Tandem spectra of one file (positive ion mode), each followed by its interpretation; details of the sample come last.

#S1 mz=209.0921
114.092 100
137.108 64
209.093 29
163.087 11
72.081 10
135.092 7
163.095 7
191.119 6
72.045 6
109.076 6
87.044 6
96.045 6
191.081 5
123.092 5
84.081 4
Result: C10H13N2O3+; most likely C10H12N2O3 as [M+H]+. No structure assigned. CE 30.

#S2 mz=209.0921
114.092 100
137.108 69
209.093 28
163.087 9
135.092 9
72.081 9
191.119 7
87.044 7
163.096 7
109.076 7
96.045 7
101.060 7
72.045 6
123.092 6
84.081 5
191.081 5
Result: C10H13N2O3+; most likely C10H12N2O3 as [M+H]+. No structure assigned. CE 30.

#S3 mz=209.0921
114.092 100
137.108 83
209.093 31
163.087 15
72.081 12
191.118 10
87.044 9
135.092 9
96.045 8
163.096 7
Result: C10H13N2O3+; most likely C10H12N2O3 as [M+H]+. No structure assigned. CE 30.

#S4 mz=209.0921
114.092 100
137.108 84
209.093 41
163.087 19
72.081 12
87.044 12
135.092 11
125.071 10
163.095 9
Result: C10H13N2O3+; most likely C10H12N2O3 as [M+H]+. No structure assigned. Estimated probability 0.79. CE 30.
Fragment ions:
  209.093 = precursor
  163.087 = C9H11N2O+ (loss of CH2O2)
  137.108 = C8H13N2+ (loss of C2O3)
  135.092 = C8H11N2+ (loss of C2H2O3)
  125.071 = C6H9N2O+ (loss of C4H4O2)
  87.044 = C4H7O2+
  72.081 = C4H10N+

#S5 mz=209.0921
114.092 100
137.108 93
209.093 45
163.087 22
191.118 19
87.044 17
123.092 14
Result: C10H13N2O3+; most likely C10H12N2O3 as [M+H]+. No structure assigned. Estimated probability 0.79. CE 30.
Fragment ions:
  209.093 = precursor
  163.087 = C9H11N2O+ (loss of CH2O2)
  137.108 = C8H13N2+ (loss of C2O3)
  123.092 = C7H11N2+ (loss of C3H2O3)
  87.044 = C4H7O2+

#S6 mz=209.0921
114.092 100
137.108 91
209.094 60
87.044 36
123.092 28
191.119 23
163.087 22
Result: C10H13N2O3+; most likely C10H12N2O3 as [M+H]+. No structure assigned. Estimated probability 0.83. CE 30.
Fragment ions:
  209.094 = precursor
  163.087 = C9H11N2O+ (loss of CH2O2)
  137.108 = C8H13N2+ (loss of C2O3)
  123.092 = C7H11N2+ (loss of C3H2O3)
  87.044 = C4H7O2+

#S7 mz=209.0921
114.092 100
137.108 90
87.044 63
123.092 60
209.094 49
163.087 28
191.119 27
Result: C10H13N2O3+; most likely C10H12N2O3 as [M+H]+. No structure assigned. Estimated probability 0.83. CE 30.
Fragment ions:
  209.094 = precursor
  163.087 = C9H11N2O+ (loss of CH2O2)
  137.108 = C8H13N2+ (loss of C2O3)
  123.092 = C7H11N2+ (loss of C3H2O3)
  87.044 = C4H7O2+

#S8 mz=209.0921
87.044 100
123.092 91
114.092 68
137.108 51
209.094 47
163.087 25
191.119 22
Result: C10H13N2O3+; most likely C10H12N2O3 as [M+H]+. No structure assigned. Estimated probability 0.72. CE 30.
Fragment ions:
  209.094 = precursor
  163.087 = C9H11N2O+ (loss of CH2O2)
  137.108 = C8H13N2+ (loss of C2O3)
  123.092 = C7H11N2+ (loss of C3H2O3)
  87.044 = C4H7O2+

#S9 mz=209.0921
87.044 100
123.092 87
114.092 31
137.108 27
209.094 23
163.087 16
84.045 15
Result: C10H13N2O3+; most likely C10H12N2O3 as [M+H]+. No structure assigned. Estimated probability 0.74. CE 30.
Fragment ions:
  209.094 = precursor
  163.087 = C9H11N2O+ (loss of CH2O2)
  137.108 = C8H13N2+ (loss of C2O3)
  123.092 = C7H11N2+ (loss of C3H2O3)
  87.044 = C4H7O2+
  84.045 = C4H6NO+

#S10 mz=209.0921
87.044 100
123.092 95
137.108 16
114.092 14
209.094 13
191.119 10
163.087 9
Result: C10H13N2O3+; most likely C10H12N2O3 as [M+H]+. No structure assigned. Estimated probability 0.75. CE 30.
Fragment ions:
  209.094 = precursor
  163.087 = C9H11N2O+ (loss of CH2O2)
  137.108 = C8H13N2+ (loss of C2O3)
  123.092 = C7H11N2+ (loss of C3H2O3)
  87.044 = C4H7O2+

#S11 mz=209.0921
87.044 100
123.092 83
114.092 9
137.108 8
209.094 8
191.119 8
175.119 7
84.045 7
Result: C10H13N2O3+; most likely C10H12N2O3 as [M+H]+. No structure assigned. Estimated probability 0.76. CE 30.
Fragment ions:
  209.094 = precursor
  137.108 = C8H13N2+ (loss of C2O3)
  123.092 = C7H11N2+ (loss of C3H2O3)
  87.044 = C4H7O2+
  84.045 = C4H6NO+

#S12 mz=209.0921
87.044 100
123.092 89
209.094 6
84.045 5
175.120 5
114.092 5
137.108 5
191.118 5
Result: C10H13N2O3+; most likely C10H12N2O3 as [M+H]+. No structure assigned. Estimated probability 0.77. CE 30.
Fragment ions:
  209.094 = precursor
  137.108 = C8H13N2+ (loss of C2O3)
  123.092 = C7H11N2+ (loss of C3H2O3)
  87.044 = C4H7O2+
  84.045 = C4H6NO+

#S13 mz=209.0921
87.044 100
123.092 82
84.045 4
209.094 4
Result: C10H13N2O3+; most likely C10H12N2O3 as [M+H]+. No structure assigned. Estimated probability 0.77. CE 30.
Fragment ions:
  209.094 = precursor
  123.092 = C7H11N2+ (loss of C3H2O3)
  87.044 = C4H7O2+
  84.045 = C4H6NO+

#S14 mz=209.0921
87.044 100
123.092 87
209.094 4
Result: C10H13N2O3+; most likely C10H12N2O3 as [M+H]+. No structure assigned. Estimated probability 0.77. CE 30.
Fragment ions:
  209.094 = precursor
  123.092 = C7H11N2+ (loss of C3H2O3)
  87.044 = C4H7O2+

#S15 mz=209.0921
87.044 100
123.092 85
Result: C10H13N2O3+; most likely C10H12N2O3 as [M+H]+. No structure assigned. Estimated probability 0.77. CE 30.
Fragment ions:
  123.092 = C7H11N2+ (loss of C3H2O3)
  87.044 = C4H7O2+

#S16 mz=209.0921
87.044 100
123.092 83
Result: C10H13N2O3+; most likely C10H12N2O3 as [M+H]+. No structure assigned. Estimated probability 0.77. CE 30.
Fragment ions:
  123.092 = C7H11N2+ (loss of C3H2O3)
  87.044 = C4H7O2+

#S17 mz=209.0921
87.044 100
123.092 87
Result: C10H13N2O3+; most likely C10H12N2O3 as [M+H]+. No structure assigned. Estimated probability 0.77. CE 30.
Fragment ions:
  123.092 = C7H11N2+ (loss of C3H2O3)
  87.044 = C4H7O2+

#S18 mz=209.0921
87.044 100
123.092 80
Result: C10H13N2O3+; most likely C10H12N2O3 as [M+H]+. No structure assigned. Estimated probability 0.77. CE 30.
Fragment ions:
  123.092 = C7H11N2+ (loss of C3H2O3)
  87.044 = C4H7O2+

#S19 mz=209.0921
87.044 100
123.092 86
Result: C10H13N2O3+; most likely C10H12N2O3 as [M+H]+. No structure assigned. Estimated probability 0.77. CE 30.
Fragment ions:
  123.092 = C7H11N2+ (loss of C3H2O3)
  87.044 = C4H7O2+

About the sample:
Mass spectrometer: Thermo Orbitrap Exploris 480
Preparation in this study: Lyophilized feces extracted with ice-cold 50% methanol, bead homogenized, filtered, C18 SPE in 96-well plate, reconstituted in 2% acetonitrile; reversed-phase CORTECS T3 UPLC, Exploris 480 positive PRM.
Material: feces
Clinical group: ME/CFS patient
Extract: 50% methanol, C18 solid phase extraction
Sample: chromatography: Reversed phase; CORTECS UPLC T3 (50 x 2.1mm, 1.6um); sample source: Fecal sample
Title: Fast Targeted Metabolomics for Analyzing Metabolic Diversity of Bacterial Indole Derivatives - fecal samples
